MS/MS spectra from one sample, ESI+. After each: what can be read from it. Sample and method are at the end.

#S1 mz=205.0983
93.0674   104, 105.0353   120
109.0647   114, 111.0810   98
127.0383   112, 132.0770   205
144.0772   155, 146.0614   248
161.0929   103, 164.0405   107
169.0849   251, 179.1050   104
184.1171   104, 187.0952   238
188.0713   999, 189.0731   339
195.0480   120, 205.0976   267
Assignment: Ion formula probably C11H13N2O2+. Some main peaks are unassigned, so the spectrum may be mixed. Eluted at 72 s.

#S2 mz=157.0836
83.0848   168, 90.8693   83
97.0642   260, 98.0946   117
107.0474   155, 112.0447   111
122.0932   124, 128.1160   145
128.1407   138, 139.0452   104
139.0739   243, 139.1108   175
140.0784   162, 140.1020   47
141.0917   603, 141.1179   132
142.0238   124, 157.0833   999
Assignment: Ion formula probably C6H14NaO3+. This scan alone may not settle the call. Eluted at 87 s.

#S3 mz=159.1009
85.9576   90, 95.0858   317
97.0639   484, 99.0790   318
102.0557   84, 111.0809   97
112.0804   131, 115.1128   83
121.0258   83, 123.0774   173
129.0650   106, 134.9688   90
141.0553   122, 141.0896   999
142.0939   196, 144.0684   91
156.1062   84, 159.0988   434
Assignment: Ion formula probably C8H15O3+. Eluted at 100 s.
Peak formulas, by exact mass: 95.0858 C7H11+ loss of CH2O2 + H2O; 97.0639 C6H9O+ loss of C2H6O2; 111.0809 C7H11O+ loss of CH4O2; 141.0896 C8H13O2+ loss of H2O

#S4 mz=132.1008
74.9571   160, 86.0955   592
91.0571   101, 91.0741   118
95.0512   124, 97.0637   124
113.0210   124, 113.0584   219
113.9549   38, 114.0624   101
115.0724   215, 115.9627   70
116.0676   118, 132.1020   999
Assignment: Neutral losses: H2O + NH3 to 97.0637, CH2O2 to 86.0955. Low-mass fragments fit 91.0741 C4H11O2+, 86.0955 C5H12N+. Eluted at 52 s.

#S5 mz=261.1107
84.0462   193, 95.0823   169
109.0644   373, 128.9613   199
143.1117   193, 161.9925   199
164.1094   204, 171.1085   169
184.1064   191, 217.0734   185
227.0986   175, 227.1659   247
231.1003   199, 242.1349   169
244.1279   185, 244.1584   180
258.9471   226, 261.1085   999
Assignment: Ion formula probably C13H18NaO4+. This ion alone may not settle the call. Some main peaks are unassigned, so the spectrum may be mixed. Eluted at 58 s.

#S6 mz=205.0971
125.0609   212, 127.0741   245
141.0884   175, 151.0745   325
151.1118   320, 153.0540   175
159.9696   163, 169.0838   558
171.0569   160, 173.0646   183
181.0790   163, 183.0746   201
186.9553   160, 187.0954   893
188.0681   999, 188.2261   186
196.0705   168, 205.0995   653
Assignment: Not annotated. Eluted at 65 s.

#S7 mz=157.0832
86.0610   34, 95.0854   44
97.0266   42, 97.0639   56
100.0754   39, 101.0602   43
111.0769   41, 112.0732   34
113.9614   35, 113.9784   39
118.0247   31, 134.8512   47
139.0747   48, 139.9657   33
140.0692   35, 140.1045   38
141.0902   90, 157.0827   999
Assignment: Ion formula probably C6H14NaO3+. This ion alone may not settle the call. Eluted at 47 s.

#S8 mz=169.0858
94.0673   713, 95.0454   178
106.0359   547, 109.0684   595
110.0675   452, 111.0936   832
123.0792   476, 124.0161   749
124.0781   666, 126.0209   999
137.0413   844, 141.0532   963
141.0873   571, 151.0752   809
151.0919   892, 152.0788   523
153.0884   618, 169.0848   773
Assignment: Likely formula C9H12O3 ([M+H]+, ion C9H13O3+). Eluted at 66 s.

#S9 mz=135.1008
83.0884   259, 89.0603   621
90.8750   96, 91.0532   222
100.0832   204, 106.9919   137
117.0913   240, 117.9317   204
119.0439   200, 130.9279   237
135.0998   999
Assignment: Ion formula C6H15O3+; adduct and structure open. This scan alone may not settle the call. Eluted at 84 s.

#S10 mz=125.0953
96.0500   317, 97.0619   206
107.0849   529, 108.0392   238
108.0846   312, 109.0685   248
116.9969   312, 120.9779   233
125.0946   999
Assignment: Ion formula probably C8H13O+. This scan alone may not settle the call. Eluted at 57 s.

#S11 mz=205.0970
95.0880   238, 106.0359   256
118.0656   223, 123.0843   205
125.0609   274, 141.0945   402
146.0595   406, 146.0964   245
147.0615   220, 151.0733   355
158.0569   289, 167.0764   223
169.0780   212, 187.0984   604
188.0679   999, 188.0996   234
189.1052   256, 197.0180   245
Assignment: Ion formula probably C11H13N2O2+. Some main peaks are unassigned, so the spectrum may be mixed. Eluted at 64 s.

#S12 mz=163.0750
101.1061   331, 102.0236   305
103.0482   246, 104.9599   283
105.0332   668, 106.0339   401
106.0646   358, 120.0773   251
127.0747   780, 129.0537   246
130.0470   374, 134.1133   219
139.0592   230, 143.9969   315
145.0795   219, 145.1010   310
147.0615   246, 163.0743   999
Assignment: Ion formula probably C10H11O2+. This scan alone may not settle the call. Some main peaks are unassigned, so the spectrum may be mixed. Eluted at 53 s.

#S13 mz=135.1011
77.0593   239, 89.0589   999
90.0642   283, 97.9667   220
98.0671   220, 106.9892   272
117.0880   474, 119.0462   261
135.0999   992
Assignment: Ion formula probably C6H15O3+. Eluted at 52 s.

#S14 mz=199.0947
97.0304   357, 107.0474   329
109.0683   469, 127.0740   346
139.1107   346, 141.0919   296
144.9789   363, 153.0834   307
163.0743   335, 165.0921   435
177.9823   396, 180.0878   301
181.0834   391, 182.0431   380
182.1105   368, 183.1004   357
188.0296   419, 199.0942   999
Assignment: Neutral losses: H2O to 181.0834. Eluted at 94 s.

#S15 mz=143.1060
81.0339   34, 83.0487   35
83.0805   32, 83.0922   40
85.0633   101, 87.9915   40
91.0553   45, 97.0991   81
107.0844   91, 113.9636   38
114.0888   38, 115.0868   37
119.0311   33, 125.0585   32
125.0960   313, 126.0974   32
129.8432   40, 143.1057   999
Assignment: Ion formula probably C8H15O2+. Eluted at 48 s.

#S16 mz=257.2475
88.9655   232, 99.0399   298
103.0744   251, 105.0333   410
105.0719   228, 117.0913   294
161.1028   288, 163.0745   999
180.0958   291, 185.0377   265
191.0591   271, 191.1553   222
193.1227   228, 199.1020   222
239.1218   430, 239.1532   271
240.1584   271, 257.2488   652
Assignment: Low-mass fragments fit 117.0913 C6H13O2+. Eluted at 80 s.

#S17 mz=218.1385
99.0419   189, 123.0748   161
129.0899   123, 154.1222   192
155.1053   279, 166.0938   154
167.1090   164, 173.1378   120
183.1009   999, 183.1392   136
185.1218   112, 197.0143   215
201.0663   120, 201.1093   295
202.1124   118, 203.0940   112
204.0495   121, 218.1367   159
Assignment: Ion formula C10H20NO4+; adduct and structure open. Eluted at 55 s.

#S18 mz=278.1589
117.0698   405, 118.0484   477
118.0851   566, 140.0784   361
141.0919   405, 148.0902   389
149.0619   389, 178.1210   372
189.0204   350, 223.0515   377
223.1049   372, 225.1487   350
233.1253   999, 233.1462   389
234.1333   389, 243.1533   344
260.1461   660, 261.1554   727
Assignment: Neutral losses: H2O to 260.1461. Low-mass fragments fit 118.0851 C5H12NO2+, 117.0698 C9H9+. Eluted at 71 s.

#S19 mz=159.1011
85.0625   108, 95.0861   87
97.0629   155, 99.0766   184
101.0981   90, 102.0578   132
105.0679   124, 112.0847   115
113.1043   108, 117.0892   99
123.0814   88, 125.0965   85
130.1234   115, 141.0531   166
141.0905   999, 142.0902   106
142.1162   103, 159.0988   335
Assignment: Ion formula probably C8H15O3+. Eluted at 96 s.

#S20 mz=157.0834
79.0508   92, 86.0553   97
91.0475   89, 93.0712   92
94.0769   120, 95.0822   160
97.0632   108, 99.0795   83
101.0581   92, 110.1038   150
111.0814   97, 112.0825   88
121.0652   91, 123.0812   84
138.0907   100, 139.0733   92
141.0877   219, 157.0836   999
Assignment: Ion formula probably C6H14NaO3+. This scan alone may not settle the call. Eluted at 83 s.

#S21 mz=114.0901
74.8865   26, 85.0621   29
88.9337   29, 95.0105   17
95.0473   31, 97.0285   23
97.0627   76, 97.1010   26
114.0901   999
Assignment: Neutral losses: NH3 to 97.0627. Eluted at 58 s.

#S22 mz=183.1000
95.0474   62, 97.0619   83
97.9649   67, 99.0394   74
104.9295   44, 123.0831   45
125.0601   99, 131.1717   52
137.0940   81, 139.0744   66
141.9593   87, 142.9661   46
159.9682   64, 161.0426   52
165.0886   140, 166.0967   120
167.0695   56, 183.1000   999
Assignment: Neutral losses: H2O to 165.0886, CH2O2 to 137.0940. Low-mass fragments fit 125.0601 C7H9O2+. Eluted at 49 s.

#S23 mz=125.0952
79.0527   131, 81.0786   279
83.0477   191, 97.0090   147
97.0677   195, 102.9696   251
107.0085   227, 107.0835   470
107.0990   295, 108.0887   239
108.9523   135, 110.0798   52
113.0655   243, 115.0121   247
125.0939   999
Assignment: Neutral losses: H2O to 107.0835, C3H6 to 83.0477, C2H6O to 79.0527. Eluted at 56 s.

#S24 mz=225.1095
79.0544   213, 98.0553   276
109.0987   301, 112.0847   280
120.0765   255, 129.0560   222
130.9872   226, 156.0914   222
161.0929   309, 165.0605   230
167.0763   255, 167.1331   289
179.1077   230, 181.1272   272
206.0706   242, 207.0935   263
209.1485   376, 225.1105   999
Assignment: Neutral losses: CH2O2 + H2O to 161.0929. Eluted at 74 s.

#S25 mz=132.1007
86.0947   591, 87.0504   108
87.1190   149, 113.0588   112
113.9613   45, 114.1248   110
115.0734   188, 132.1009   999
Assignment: Neutral losses: NH3 to 115.0734, CH2O2 to 86.0947. Eluted at 88 s.

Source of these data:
Organism: Homo sapiens
Instrument: maXis
Preparation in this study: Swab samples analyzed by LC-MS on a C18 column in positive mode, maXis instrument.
Sample metadata: method: C18 column, positive mode, maXis; material: swab, mouth
Data set: Surferbiome London
Keywords: surferbiome, american gut
MassIVE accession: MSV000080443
